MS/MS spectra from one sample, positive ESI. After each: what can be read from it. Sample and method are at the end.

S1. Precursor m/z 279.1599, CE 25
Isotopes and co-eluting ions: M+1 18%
(149.024 100.00) C8H5O3+ (loss of C8H18O),
(95.086 3.05),
(81.071 2.64)
ID: Ion C16H23O4+, likely [M+H]+ of C16H22O4; structure open. Retention time: 16.5 min.
Chance of each structure for C16H22O4 [M+H]+: 30% Dibutyl phthalate, CCCCOC(=O)c1ccccc1C(=O)OCCCC | 7% Diisobutyl phthalate, CC(C)COC(=O)c1ccccc1C(=O)OCC(C)C | 5% MEHP, CCCCC(CC)COC(=O)c1ccccc1C(=O)O | 58% none of these

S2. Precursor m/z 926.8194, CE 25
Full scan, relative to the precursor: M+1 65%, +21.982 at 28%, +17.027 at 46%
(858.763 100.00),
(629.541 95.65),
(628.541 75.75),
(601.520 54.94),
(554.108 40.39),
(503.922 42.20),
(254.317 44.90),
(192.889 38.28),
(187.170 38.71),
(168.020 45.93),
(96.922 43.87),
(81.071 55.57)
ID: Ion formula probably C59H108NO6+. Retention time: 16.5 min.

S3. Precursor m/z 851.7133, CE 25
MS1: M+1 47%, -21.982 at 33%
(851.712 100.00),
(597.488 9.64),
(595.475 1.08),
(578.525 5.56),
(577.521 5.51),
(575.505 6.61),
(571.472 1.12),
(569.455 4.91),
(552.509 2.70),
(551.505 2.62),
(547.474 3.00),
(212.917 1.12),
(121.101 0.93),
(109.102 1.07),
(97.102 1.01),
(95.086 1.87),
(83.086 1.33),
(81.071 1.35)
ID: Fragments with one fitting formula: 109.102 C8H13+, 97.102 C7H13+, 95.086 C7H11+, 83.086 C6H11+, 81.071 C6H9+. Retention time: 16.4 min.

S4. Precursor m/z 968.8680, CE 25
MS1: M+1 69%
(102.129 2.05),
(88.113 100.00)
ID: Ion formula probably C62H114NO6+. Likely class: Glycerolipids. Retention time: 16.5 min.

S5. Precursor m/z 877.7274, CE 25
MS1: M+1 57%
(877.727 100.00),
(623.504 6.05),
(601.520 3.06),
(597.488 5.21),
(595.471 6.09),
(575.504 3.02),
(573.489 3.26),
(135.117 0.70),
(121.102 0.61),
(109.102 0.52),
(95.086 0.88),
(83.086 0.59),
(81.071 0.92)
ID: Fragments with one fitting formula: 135.117 C10H15+, 121.102 C9H13+, 109.102 C8H13+, 95.086 C7H11+, 83.086 C6H11+, 81.071 C6H9+. Retention time: 16.5 min.

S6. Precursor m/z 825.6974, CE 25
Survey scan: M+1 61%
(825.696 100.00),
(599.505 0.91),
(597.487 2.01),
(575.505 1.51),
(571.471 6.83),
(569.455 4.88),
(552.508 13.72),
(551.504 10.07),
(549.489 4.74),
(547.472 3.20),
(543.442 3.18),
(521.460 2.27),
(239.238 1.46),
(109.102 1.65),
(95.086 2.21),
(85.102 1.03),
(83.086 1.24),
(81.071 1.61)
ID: Fragments with one fitting formula: 109.102 C8H13+, 95.086 C7H11+, 85.102 C6H13+, 83.086 C6H11+, 81.071 C6H9+. Retention time: 16.4 min.

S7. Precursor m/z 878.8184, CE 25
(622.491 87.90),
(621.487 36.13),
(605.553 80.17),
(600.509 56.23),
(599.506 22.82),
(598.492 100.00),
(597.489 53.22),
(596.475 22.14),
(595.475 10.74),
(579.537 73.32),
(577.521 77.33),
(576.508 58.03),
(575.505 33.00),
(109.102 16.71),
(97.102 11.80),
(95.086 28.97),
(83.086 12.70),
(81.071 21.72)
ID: Ion formula C55H108NO6+; adduct and structure open. The spectrum may be mixed. Retention time: 16.6 min.

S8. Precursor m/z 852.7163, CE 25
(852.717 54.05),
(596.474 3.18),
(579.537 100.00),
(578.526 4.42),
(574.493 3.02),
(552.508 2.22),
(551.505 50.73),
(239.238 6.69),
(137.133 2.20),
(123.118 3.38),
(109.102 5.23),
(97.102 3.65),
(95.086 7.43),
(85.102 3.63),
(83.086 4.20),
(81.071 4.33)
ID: Ion formula probably C53H96NaO6+. The spectrum may be mixed. Retention time: 16.6 min.

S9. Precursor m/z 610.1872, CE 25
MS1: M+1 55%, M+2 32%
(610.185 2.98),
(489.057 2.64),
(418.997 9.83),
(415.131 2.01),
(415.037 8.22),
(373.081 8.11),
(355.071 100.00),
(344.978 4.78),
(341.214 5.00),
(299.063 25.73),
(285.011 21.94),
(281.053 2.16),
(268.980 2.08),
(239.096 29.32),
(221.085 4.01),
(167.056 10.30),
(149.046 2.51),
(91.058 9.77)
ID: Reads as siloxane background ion. Retention time: 16.6 min.

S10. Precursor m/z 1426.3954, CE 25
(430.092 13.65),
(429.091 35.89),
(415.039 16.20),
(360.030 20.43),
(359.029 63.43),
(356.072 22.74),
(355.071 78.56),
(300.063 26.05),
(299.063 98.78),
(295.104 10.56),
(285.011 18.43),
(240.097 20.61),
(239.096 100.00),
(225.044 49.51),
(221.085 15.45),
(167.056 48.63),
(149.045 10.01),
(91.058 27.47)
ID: Reads as siloxane background ion. Retention time: 16.6 min.

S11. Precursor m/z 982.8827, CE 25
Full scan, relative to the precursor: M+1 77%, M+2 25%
(102.129 100.00),
(85.102 5.18) C6H13+
ID: Ion formula probably C63H116NO6+. This scan alone may not settle the call. Retention time: 16.5 min.

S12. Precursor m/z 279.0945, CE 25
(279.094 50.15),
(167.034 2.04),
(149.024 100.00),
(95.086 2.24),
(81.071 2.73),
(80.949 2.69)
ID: Ion formula probably C18H16OP+. Some main peaks are unassigned, so the spectrum may be mixed. The spectrum may be mixed. Retention time: 16.7 min.

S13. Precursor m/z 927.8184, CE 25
(671.503 100.00),
(645.494 70.37),
(643.527 43.78),
(630.549 41.95) C40H72NO4+,
(629.547 36.46),
(628.537 47.50) C40H70NO4+,
(627.534 36.62) C36H71N2O6+,
(602.520 31.60) C38H68NO4+,
(599.508 75.95) C39H67O4+,
(580.540 45.49),
(579.533 38.02),
(577.518 96.37) C32H69N2O6+,
(576.513 32.08),
(351.232 50.73) C19H31N2O4+,
(109.102 53.18) C8H13+,
(103.079 43.83),
(95.086 66.02) C7H11+,
(81.071 84.57) C6H9+
ID: Ion formula probably C58H107N2O6+. This ion alone may not settle the call. The spectrum may be mixed. Retention time: 16.6 min.

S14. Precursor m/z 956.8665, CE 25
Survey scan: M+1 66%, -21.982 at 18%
(631.536 2.17),
(291.233 7.34),
(102.129 100.00),
(85.102 4.31) C6H13+
ID: Ion formula probably C61H114NO6+. Retention time: 16.5 min.

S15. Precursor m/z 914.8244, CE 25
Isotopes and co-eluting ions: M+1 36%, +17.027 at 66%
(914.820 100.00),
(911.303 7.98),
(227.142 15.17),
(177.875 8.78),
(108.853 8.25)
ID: Ion formula probably C58H108NO6+. This scan alone may not settle the call. Retention time: 16.5 min.

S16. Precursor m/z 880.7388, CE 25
(880.738 14.43) C54H99NNaO6+ precursor,
(607.568 55.22) C37H76NaO4+,
(579.537 100.00) C35H72NaO4+,
(267.269 4.40),
(239.238 3.21),
(123.118 3.12),
(111.118 2.02),
(109.102 4.92) C8H13+,
(97.102 4.28) C7H13+,
(95.086 6.76) C7H11+,
(85.102 4.07) C6H13+,
(83.086 3.64),
(81.071 4.20) C6H9+
ID: Ion formula probably C54H99NNaO6+. This ion alone may not settle the call. The spectrum may be mixed. Retention time: 16.5 min.

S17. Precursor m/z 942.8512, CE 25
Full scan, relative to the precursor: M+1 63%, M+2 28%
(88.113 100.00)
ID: Ion formula probably C60H112NO6+. This scan alone may not settle the call. Retention time: 16.5 min.

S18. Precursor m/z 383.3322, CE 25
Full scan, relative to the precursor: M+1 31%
(383.332 100.00) C27H43O+ precursor,
(373.980 0.71),
(365.323 0.99) C27H41+ (loss of H2O),
(277.151 0.64),
(247.242 0.99),
(164.921 0.81),
(159.117 0.77) C12H15+,
(157.102 1.27) C12H13+,
(135.117 0.65),
(123.117 0.75) C9H15+,
(109.102 1.11) C8H13+,
(93.070 0.69) C7H9+,
(88.103 0.61),
(81.071 4.31) C6H9+
ID: Ion C27H43O+, likely [M+H]+ of C27H42O; structure open. Likely class: Steroids and steroid derivatives. Retention time: 16.7 min.
Chance of each structure: 17% 7-Oxocholesterol, CC(C)CCCC(C)C1CCC2C3C(=O)C=C4CC(O)CCC4(C)C3CCC12C as [M+H-H2O]+ | 13% 20,22-dihydroxycholesterol, CC(C)CCC(O)C(C)(O)C1CCC2C3CC=C4CC(O)CCC4(C)C3CCC21C as [M+H-2H2O]+ | 10% CC(C)CCCC(C)C1CCC2C3C(C=O)=C4C=CCCC4(C)C3CCC12C as [M+H]+ | 5% CC(C)CCCC(C)C1CCC2C3=CC=C4CC(=O)CCC4(C)C3CCC21C as [M+H]+ | 3% CC(C)CCCC(C)C1CCC2C3CC(=O)C4=CC=CCC4(C)C3CCC12C as [M+H]+ | 52% none of these

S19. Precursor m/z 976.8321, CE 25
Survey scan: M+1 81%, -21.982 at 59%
(948.397 9.20),
(649.515 11.14),
(631.554 19.25),
(630.554 36.57),
(629.549 9.23),
(624.007 7.56),
(469.839 8.92),
(226.761 6.98),
(138.147 8.01),
(135.118 9.68) C10H15+,
(131.086 7.75) C10H11+,
(122.082 100.00),
(121.102 11.26) C9H13+,
(104.071 13.98),
(95.086 19.40) C7H11+,
(88.113 42.85),
(81.071 14.01) C6H9+
ID: Ion formula C63H110NO6+; adduct and structure open. This scan alone may not settle the call. Retention time: 16.6 min.

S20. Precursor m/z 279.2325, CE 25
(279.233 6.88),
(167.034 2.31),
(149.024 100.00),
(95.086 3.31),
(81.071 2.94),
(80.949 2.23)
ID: Ion formula C18H31O2+; adduct and structure open. This scan alone may not settle the call. Some main peaks are unassigned, so the spectrum may be mixed. The spectrum may be mixed. Retention time: 16.5 min.

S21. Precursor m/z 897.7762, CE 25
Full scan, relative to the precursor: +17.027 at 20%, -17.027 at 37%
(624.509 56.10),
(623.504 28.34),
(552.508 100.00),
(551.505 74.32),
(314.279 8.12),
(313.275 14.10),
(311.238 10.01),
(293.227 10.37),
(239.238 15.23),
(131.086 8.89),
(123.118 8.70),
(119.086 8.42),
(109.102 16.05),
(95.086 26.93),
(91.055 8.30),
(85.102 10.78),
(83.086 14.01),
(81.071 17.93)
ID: Ion formula C57H102NO6+; adduct and structure open. What was isolated is the M+1 isotope of that ion. Retention time: 16.6 min.

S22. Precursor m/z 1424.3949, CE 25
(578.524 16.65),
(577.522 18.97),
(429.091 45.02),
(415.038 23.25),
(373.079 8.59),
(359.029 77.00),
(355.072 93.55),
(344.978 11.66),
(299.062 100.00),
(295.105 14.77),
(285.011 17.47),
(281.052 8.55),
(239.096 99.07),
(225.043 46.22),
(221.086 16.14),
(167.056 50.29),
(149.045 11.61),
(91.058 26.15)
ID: Reads as siloxane background ion. Retention time: 16.6 min.

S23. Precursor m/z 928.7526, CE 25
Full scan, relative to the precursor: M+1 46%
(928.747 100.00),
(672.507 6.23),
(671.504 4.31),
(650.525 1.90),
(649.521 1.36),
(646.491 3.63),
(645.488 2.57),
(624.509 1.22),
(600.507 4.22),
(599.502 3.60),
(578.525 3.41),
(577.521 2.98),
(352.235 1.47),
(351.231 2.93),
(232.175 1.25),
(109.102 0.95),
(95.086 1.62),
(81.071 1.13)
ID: Ion formula probably C59H100NaO6+. What was isolated is the M+1 isotope of that ion. Retention time: 16.6 min.

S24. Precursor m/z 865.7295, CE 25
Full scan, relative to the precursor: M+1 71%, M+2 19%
(865.728 100.00) C54H98NaO6+ precursor,
(623.504 2.60) C39H68NaO4+,
(611.504 0.70) C38H68NaO4+,
(609.488 3.35) C38H66NaO4+,
(601.520 1.42) C37H70NaO4+,
(597.487 2.82),
(587.507 1.60),
(585.487 4.11),
(583.471 3.28),
(575.508 1.77),
(563.505 2.49) C34H68NaO4+,
(561.491 2.24),
(109.102 0.59) C8H13+,
(95.086 1.05) C7H11+,
(83.086 0.55) C6H11+,
(81.071 0.84) C6H9+
ID: Ion formula C54H98NaO6+; adduct and structure open. Retention time: 16.7 min.

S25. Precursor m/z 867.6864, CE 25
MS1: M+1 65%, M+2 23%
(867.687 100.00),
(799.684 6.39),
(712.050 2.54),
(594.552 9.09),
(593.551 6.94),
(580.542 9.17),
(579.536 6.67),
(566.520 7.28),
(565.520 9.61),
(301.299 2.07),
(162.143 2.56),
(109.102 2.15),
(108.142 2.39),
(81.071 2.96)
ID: Ion formula C53H96KO6+; adduct and structure open. This ion alone may not settle the call. Retention time: 16.5 min.

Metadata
Organism or sample type: Mus musculus
MS platform: Thermo Q Exactive Plus Orbitrap
Study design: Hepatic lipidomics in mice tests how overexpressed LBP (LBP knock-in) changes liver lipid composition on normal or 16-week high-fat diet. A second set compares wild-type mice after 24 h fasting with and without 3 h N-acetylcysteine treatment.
Treatment: normal diet
Time: 16 weeks
Method: positive mode, reversed phase C18
Genotype: wild type
Material: liver
Study: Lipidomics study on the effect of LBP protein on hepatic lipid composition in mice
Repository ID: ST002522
